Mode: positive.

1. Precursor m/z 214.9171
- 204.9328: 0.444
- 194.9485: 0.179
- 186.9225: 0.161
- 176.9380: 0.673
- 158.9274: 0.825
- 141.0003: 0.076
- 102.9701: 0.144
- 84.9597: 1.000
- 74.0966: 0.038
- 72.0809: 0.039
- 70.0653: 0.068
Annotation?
Likely inorganic or metal-containing ion. Estimated probability 0.80. Eluted at 1.2 min.

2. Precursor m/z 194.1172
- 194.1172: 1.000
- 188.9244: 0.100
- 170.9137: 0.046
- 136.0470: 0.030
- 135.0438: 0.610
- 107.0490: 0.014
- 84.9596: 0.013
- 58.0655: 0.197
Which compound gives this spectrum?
[M]+ of C11H16NO2; a weak lead is (4-carboxyphenyl)methyl-trimethylazanium, C[N+](C)(C)Cc1ccc(C(=O)O)cc1 or something close to it. Estimated probability 0.51. Eluted at 1.2 min.
Possible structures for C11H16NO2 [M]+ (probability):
(4-carboxyphenyl)methyl-trimethylazanium, C[N+](C)(C)Cc1ccc(C(=O)O)cc1 0.39
(3-carboxyphenyl)methyl-trimethylazanium, C[N+](C)(C)Cc1cccc(C(=O)O)c1 0.03
not listed 0.58
Annotated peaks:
58.0655 C3H8N+
135.0438 C8H7O2+ (C3H9N lost)
194.1172 C11H16NO2+ (precursor)

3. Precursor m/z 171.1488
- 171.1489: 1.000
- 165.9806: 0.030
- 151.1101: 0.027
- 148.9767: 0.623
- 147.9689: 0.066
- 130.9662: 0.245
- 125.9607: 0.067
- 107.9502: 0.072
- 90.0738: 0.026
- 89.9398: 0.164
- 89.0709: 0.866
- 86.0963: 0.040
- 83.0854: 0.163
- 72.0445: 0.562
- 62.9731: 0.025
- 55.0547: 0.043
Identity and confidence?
[M+H]+ of C9H18N2O; best candidate, uncertain: 3-Cyclohexyl-1,1-dimethylurea, CN(C)C(=O)NC1CCCCC1. Estimated probability 0.59. Eluted at 1.2 min.
Possible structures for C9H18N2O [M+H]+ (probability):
3-Cyclohexyl-1,1-dimethylurea, CN(C)C(=O)NC1CCCCC1 0.59
not listed 0.41
Annotated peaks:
55.0547 C4H7+
72.0445 C3H6NO+ (C6H13N lost)
83.0854 C6H11+ (C3H8N2O lost)
86.0963 C5H12N+ (C4H7NO lost)
89.0709 C3H9N2O+ (C6H10 lost)
171.1489 C9H19N2O+ (precursor)

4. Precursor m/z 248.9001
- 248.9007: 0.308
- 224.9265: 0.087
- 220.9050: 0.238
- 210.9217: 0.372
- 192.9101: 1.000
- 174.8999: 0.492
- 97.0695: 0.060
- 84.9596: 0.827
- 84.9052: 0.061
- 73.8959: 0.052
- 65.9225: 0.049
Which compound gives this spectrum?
Likely inorganic or metal-containing ion. Estimated probability 0.80. Eluted at 1.3 min.

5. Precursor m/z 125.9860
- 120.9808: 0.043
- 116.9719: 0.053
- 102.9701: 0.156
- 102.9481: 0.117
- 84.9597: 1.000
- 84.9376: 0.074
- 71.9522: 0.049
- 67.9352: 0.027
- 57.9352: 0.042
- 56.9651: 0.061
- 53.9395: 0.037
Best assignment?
Likely inorganic or metal-containing ion. Estimated probability 0.80. Eluted at 1.2 min.

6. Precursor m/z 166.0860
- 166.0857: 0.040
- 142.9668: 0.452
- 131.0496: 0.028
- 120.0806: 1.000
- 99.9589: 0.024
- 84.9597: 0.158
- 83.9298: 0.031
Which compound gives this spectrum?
Likely Phenylalanine, NC(Cc1ccccc1)C(=O)O (C9H11NO2, [M+H]+). A better scan would help confirm this. Estimated probability 0.81. Eluted at 1.5 min.
Possible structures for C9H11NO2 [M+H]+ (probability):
Phenylalanine, NC(Cc1ccccc1)C(=O)O 0.81
not listed 0.19
Annotated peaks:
120.0806 C8H10N+ phenylalanine immonium
166.0857 C9H12NO2+ (precursor)

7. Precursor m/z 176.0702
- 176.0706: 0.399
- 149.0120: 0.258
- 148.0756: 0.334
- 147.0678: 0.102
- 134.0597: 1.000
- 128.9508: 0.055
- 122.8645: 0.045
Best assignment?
Likely 5-Hydroxyindoleacetaldehyde, O=CCc1c[nH]c2ccc(O)cc12 (C10H9NO2, [M+H]+). Class: Indoles and derivatives. Estimated probability 0.73. Eluted at 1.3 min.
Possible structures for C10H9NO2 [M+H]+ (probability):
5-Hydroxyindoleacetaldehyde, O=CCc1c[nH]c2ccc(O)cc12 0.73
not listed 0.27
Annotated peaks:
134.0597 C8H8NO+ (C2H2O lost)
147.0678 C9H9NO+•
148.0756 C9H10NO+ (CO lost)
176.0706 C10H10NO2+ (precursor)

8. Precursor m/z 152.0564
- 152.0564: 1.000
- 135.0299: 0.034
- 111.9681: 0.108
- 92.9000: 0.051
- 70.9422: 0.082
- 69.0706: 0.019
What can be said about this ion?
Ion formula C5H6N5O+; adduct and structure open. A better scan would help confirm this. Eluted at 1.4 min.

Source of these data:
Organism: Mus musculus
Acquired on: Q Exactive
Preparation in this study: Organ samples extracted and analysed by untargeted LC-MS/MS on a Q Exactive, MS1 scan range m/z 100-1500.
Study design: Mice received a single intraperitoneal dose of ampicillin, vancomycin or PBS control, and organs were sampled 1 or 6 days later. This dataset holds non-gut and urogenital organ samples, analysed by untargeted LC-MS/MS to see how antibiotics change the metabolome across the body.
Sample: sex: female
Title: ABX 3D Mouse Plates 22-28
Accession: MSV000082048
